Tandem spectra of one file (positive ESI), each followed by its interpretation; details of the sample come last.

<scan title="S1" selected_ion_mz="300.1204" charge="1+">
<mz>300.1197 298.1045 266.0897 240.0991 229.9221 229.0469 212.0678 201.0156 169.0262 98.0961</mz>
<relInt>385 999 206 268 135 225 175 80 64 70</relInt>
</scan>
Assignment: Precursor loses C2H4O2 to 240.0991. Small ions: 98.0961 C6H12N+. Tentative formulas, best first: C10H23NO7P+ (score 0.14, explains 71%). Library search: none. Retention 1.3 min.

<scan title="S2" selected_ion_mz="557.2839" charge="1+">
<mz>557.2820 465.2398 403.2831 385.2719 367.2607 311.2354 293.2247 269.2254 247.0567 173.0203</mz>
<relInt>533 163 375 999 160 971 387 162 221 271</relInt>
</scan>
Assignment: Probably LPG 22:6, C28H45O9P, as [M+H]+. Retention 3.0 min.

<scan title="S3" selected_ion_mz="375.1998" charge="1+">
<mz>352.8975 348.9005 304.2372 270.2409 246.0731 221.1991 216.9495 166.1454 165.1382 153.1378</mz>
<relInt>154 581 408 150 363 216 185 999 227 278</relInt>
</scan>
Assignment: Small ions: 165.1382 C10H17N2+, 153.1378 C9H17N2+. No confident formula. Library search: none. Retention 0.9 min.

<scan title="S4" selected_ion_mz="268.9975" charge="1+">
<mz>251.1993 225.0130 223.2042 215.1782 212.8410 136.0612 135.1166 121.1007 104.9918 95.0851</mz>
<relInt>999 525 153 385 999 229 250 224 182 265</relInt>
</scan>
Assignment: No confident formula. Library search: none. Retention 3.4 min.

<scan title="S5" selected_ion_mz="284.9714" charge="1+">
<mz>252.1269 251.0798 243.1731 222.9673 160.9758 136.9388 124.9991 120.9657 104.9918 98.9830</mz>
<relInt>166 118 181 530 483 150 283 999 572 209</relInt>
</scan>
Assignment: Likely inorganic or metal-containing ion. Retention 3.4 min.

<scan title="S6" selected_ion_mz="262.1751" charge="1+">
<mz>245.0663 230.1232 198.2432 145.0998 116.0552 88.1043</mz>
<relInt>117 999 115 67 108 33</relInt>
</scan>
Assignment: Best ion formula, uncertain: C11H24N3O4+. A better scan would help confirm this. Much of the strong signal is not assigned to this ion. Retention 3.3 min.

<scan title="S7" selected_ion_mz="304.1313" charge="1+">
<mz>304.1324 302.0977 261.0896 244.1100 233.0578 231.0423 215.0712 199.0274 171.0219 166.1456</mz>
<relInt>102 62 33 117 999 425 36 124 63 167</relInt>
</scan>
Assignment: Precursor loses C2H4O2 to 244.1100. Tentative formulas, best first: C20H18NO2+ (score 0.85, explains 58%); C12H22N3O4S+ (score 0.14, explains 72%). If right, neutral C20H17NO2, [M+H]+. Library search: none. Retention 1.1 min.

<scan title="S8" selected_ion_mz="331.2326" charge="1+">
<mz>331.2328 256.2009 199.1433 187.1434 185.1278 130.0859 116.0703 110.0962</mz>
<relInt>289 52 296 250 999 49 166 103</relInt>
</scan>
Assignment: Small ions: 116.0703 C5H10NO2+, 110.0962 C7H12N+. Tentative formulas, best first: C15H31N4O4+ (score 0.71, explains 100%). If right, neutral C15H30N4O4, [M+H]+. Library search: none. Retention 3.5 min.

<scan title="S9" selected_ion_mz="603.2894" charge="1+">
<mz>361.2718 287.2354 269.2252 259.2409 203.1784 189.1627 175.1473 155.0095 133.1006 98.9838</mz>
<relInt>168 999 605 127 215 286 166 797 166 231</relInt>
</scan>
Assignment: Best ion formula, uncertain: C29H48O11P+. Retention 2.9 min.

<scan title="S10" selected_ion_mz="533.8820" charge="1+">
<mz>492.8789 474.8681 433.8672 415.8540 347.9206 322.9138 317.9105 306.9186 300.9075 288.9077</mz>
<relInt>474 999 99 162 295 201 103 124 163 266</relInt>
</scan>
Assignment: Likely inorganic or metal-containing ion. Retention 0.9 min.

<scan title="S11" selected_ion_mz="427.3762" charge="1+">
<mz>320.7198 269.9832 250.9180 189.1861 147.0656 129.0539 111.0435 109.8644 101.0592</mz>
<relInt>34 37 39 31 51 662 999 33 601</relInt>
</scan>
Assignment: Likely formula C26H50O4 ([M+H]+, ion C26H51O4+). Likely class: Fatty Acyls. Retention 1.7 min.
Chance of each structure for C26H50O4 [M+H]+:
  bis(8-methylnonyl) hexanedioate, CC(C)CCCCCCCOC(=O)CCCCC(=O)OCCCCCCCC(C)C 0.21
  didecyl hexanedioate, CCCCCCCCCCOC(=O)CCCCC(=O)OCCCCCCCCCC 0.08
  bis(5-methyl-2-propan-2-ylhexyl) hexanedioate, CC(C)CCC(COC(=O)CCCCC(=O)OCC(CCC(C)C)C(C)C)C(C)C 0.03
  none of these 0.68

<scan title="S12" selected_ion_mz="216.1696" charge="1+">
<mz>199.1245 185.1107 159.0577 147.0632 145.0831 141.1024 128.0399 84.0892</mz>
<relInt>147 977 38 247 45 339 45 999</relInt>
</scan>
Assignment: Composition C10H22N3O2+; not identified further. A better scan would help confirm this. Much of the strong signal is not assigned to this ion. Retention 3.6 min.

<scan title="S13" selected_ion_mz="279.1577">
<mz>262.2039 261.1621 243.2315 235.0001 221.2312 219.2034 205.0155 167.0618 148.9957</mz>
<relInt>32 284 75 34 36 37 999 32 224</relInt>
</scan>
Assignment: Composition C16H23O4+; not identified further. A better scan would help confirm this. Much of the strong signal is not assigned to this ion. Retention 3.2 min.

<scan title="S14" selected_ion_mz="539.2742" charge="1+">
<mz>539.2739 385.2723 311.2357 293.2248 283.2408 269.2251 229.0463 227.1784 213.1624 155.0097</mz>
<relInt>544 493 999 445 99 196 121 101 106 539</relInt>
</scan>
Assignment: Best ion formula, uncertain: C28H44O8P+. Another ion of the same compound would help confirm this. Retention 3.0 min.

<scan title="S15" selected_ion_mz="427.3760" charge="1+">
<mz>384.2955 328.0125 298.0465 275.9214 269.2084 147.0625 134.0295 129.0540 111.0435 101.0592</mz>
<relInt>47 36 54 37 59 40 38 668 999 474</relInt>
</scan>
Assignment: Tentative formulas, best first: C26H51O4+ (score 0.51, explains 45%). If right, neutral C26H50O4, [M+H]+. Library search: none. Retention 0.7 min.

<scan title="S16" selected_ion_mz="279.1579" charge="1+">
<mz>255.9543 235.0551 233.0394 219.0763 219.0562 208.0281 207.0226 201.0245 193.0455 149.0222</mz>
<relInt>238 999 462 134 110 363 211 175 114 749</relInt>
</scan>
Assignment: Best ion formula, uncertain: C16H23O4+. A better scan would help confirm this. Retention 1.8 min.

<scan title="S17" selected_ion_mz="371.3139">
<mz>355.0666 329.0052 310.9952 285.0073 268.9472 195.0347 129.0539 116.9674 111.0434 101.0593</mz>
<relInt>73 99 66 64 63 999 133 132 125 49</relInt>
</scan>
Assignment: Composition C22H43O4+; not identified further. Much of the strong signal is not assigned to this ion. Retention 1.8 min.

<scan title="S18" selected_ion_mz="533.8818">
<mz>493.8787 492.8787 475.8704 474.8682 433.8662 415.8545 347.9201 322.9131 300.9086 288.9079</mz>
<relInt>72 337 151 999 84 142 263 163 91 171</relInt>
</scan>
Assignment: Likely inorganic or metal-containing ion. Retention 2.0 min.

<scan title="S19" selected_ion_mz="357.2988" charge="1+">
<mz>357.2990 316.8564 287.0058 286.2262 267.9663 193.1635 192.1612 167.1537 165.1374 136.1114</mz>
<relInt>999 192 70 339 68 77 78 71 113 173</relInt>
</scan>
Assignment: Best ion formula, uncertain: C21H41O4+. A better scan would help confirm this. Retention 0.9 min.

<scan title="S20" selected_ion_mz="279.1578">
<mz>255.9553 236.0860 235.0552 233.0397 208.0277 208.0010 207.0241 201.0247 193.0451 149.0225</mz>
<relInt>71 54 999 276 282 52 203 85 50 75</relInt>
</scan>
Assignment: Best ion formula, uncertain: C16H23O4+. A better scan would help confirm this. Retention 0.7 min.

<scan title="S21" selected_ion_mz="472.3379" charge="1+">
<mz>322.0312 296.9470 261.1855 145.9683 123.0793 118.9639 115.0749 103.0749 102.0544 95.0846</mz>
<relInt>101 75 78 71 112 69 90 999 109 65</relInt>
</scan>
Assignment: Small ions: 102.0544 C4H8NO2+, 95.0846 C7H11+. Tentative formulas, best first: C29H46NO4+ (score 0.31, explains 48%). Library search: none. Retention 3.2 min.

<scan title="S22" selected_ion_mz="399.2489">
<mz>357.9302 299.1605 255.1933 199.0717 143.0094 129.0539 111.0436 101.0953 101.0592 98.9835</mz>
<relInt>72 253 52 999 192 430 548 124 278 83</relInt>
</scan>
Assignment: Likely Tri(butoxyethyl)phosphate, CCCCOCCOP(=O)(OCCOCCCC)OCCOCCCC or a close isomer (C18H39O7P, [M+H]+). Likely class: Organic phosphoric acids and derivatives. Retention 1.9 min.
Chance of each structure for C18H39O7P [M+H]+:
  Tri(butoxyethyl)phosphate, CCCCOCCOP(=O)(OCCOCCCC)OCCOCCCC 0.42
  none of these 0.58

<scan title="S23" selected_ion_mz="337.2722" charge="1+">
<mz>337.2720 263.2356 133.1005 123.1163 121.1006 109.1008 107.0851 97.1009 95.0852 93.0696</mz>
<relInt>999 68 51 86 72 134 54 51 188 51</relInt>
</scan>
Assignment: Probably MG 18:2, C21H38O4, as [M+H-H2O]+. Retention 3.1 min.

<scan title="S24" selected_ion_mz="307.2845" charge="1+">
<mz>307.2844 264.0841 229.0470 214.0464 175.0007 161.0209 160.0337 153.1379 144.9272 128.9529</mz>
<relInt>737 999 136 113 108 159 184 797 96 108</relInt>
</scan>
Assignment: Small ions: 153.1379 C9H17N2+. No confident formula. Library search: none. Retention 3.3 min.

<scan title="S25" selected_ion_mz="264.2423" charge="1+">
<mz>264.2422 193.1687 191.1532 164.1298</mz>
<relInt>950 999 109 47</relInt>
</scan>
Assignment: Tentative formulas, best first: C16H30N3+ (score 0.76, explains 83%). If right, neutral C16H29N3, [M+H]+. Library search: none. Retention 2.4 min.

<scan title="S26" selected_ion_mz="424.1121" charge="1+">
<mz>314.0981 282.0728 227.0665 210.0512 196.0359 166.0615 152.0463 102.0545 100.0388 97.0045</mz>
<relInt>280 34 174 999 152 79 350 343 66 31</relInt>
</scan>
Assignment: Small ions: 102.0545 C4H8NO2+, 100.0388 C4H6NO2+. Tentative formulas, best first: C20H23ClNO7+ (score 0.19, explains 89%). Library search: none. Retention 2.7 min.

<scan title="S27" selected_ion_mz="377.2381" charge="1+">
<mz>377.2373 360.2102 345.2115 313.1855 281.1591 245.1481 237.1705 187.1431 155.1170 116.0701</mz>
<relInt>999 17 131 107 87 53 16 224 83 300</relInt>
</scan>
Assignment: Precursor loses CH4O to 345.2115. [M+H]+ of C16H32N4O6; best candidate, uncertain: COC(=O)NCCCNCCCCN(CCCNC(=O)OC)C(=O)OC. Retention 3.3 min.
Chance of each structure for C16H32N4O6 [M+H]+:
  COC(=O)NCCCNCCCCN(CCCNC(=O)OC)C(=O)OC 0.70
  none of these 0.30

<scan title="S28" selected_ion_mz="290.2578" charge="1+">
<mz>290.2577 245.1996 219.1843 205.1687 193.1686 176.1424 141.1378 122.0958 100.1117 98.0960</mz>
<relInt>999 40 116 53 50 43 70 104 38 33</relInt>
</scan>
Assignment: Precursor loses C2H7N to 245.1996. Small ions: 141.1378 C8H17N2+, 122.0958 C8H12N+, 100.1117 C6H14N+, 98.0960 C6H12N+. Tentative formulas, best first: C18H32N3+ (score 0.44, explains 83%). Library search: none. Retention 1.0 min.

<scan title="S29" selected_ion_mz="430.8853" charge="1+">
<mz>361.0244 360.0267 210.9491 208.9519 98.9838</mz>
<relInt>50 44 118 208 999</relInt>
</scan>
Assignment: Likely inorganic or metal-containing ion. Retention 0.1 min.

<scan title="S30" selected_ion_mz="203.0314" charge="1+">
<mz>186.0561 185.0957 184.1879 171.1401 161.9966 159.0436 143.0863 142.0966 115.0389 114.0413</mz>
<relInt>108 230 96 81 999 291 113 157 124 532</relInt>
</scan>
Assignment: Small ions: 115.0389 C5H7O3+. No confident formula. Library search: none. Retention 0.5 min.

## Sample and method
Organism or sample type: Mus musculus
Instrument: LTQ Orbitrap Velos Pro
Study design: Lipidomics of mouse lung after infection with wild-type or mutant H7N9 influenza virus, compared with mock inoculation. Lungs were collected at 1, 2, 4 and 7 days after infection with about 5 biological replicates per group.
Method: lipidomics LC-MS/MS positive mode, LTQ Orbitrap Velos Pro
Time: 2 days
Material: lung
Project: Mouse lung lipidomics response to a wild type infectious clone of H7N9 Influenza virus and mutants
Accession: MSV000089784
